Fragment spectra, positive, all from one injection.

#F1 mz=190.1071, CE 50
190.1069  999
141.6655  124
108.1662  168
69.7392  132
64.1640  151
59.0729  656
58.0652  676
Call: Composition C8H16NO4+; not identified further. Eluted at 3.3 min.
Annotated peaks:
  190.1069 C8H16NO4+ (precursor)
  58.0652 C3H8N+

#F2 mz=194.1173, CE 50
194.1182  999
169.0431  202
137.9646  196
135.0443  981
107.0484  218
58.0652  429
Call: Neutral losses: C3H9N to 135.0443. By mass alone: 58.0652 C3H8N+. Eluted at 3.3 min.

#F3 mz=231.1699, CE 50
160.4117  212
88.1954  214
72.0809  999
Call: Ion C11H23N2O3+, likely [M+H]+ of C11H22N2O3; structure open. This scan alone may not settle the call. Eluted at 3.4 min.
Annotated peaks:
  72.0809 C4H10N+
Structure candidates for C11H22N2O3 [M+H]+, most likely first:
  Valylleucine, CC(C)CC(NC(=O)C(N)C(C)C)C(=O)O 0.07
  ValylIsoleucine, CCC(C)C(NC(=O)C(N)C(C)C)C(=O)O 0.04
  not listed 0.89

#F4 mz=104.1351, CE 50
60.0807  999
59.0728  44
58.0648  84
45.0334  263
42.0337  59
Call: Not annotated. The spectrum may be mixed. Eluted at 3.6 min.

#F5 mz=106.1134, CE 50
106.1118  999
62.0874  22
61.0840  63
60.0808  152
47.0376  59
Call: Tentative composition C5H14NO+. The selected precursor is its M+2 isotope peak. Eluted at 3.7 min.

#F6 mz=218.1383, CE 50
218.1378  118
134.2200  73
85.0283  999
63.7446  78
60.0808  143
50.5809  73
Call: Composition C10H20NO4+; not identified further. Eluted at 3.7 min.
Annotated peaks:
  218.1378 C10H20NO4+ (precursor)
  85.0283 C4H5O2+
  60.0808 C3H10N+

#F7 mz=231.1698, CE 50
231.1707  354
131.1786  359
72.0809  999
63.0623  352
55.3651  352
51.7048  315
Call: Composition C11H23N2O3+; not identified further. This scan alone may not settle the call. Eluted at 3.8 min.

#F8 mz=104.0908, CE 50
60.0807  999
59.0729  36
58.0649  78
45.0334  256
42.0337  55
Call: Not annotated. The spectrum may be mixed. Eluted at 3.8 min.

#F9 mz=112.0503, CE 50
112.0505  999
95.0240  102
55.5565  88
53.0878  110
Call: Composition C4H6N3O+; not identified further. This scan alone may not settle the call. Eluted at 4.1 min.

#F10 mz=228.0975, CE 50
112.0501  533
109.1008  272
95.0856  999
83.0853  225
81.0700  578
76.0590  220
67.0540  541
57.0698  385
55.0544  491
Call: Tentatively Deoxycytidine, N=c1ccn(C2CC(O)C(CO)O2)c(O)n1 (C9H13N3O4, [M+H]+). The spectrum may be mixed. Eluted at 4.2 min.
Annotated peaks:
  112.0501 C4H6N3O+
  109.1008 C8H13+
  95.0856 C7H11+
  83.0853 C6H11+
  81.0700 C6H9+
  67.0540 C5H7+
  57.0698 C4H9+
  55.0544 C4H7+
Structure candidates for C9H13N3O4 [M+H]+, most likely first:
  Deoxycytidine, N=c1ccn(C2CC(O)C(CO)O2)c(O)n1 0.64
  not listed 0.36

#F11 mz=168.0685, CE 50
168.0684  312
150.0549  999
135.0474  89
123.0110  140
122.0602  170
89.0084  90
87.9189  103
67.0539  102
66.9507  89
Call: No annotation. The spectrum may be mixed. Eluted at 4.2 min.

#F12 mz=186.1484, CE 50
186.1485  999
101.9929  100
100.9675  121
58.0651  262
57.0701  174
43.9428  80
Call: Ion C10H20NO2+, likely [M+H]+ of C10H19NO2; structure open. Eluted at 4.3 min.
Annotated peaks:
  186.1485 C10H20NO2+ (precursor)
  58.0651 C3H8N+
  57.0701 C4H9+

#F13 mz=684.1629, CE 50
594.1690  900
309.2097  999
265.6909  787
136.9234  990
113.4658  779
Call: Reads as siloxane background ion. This scan alone may not settle the call. Eluted at 4.6 min.

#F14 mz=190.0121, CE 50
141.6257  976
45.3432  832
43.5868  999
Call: Composition C5H5KN5O+; not identified further. Another ion of the same compound would help confirm this. Much of the strong signal is not assigned to this ion. Eluted at 4.7 min.

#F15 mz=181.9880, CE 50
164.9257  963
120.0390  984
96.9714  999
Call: Reads as inorganic or metal-containing ion. This scan alone may not settle the call. Eluted at 4.8 min.

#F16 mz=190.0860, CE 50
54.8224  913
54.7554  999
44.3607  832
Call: Composition C11H12NO2+; not identified further. This scan alone may not settle the call. Much of the strong signal is not assigned to this ion. The spectrum may be mixed. Eluted at 4.8 min.

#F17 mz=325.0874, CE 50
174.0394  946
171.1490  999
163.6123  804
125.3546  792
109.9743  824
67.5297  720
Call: Composition C10H10N10NaO2+; not identified further. Another ion of the same compound would help confirm this. Much of the strong signal is not assigned to this ion. Eluted at 4.8 min.

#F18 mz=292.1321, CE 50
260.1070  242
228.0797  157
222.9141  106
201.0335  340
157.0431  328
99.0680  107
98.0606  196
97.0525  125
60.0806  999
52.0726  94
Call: Neutral losses: CH4O to 260.1070. By mass alone: 60.0806 C3H10N+. Eluted at 4.9 min.

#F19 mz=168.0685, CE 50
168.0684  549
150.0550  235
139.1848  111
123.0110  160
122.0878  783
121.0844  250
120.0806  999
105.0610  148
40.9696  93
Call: Unassigned. The spectrum may be mixed. Eluted at 4.9 min.

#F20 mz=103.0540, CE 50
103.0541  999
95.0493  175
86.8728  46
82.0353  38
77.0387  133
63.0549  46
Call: Tentative composition C8H7+. May be an in-source fragment. Eluted at 4.9 min.

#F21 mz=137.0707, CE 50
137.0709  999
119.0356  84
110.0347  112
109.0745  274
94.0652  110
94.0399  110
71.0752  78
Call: Composition C7H9N2O+; not identified further. This scan alone may not settle the call. The spectrum may be mixed. Eluted at 4.9 min.

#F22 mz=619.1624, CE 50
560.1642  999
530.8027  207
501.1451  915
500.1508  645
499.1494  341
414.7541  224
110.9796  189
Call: Tentative composition C27H32NaO15+. This scan alone may not settle the call. The spectrum may be mixed. Eluted at 4.9 min.

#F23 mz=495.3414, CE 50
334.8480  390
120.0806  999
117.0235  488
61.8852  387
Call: Tentative composition C27H47N2O6+. This scan alone may not settle the call. Much of the strong signal is not assigned to this ion. Eluted at 5.0 min.

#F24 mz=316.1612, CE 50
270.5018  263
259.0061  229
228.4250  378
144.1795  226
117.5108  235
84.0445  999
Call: Tentative composition C12H22N5O5+. This scan alone may not settle the call. Much of the strong signal is not assigned to this ion. Eluted at 5.0 min.

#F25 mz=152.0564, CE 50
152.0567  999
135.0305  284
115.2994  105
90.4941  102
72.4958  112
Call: Composition C5H6N5O+; not identified further. This scan alone may not settle the call. Eluted at 5.1 min.

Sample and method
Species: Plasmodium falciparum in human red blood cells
Instrument: Thermo Orbitrap Exploris 240
Sample: time: 12 h; health: infected; material: red blood cells; strain: PfD7-GFP; dose: 41 µM; chromatography: HILIC; Atlantis Premier BEH Z-HILIC (100 x 2.1mm, 1.7um)
Project: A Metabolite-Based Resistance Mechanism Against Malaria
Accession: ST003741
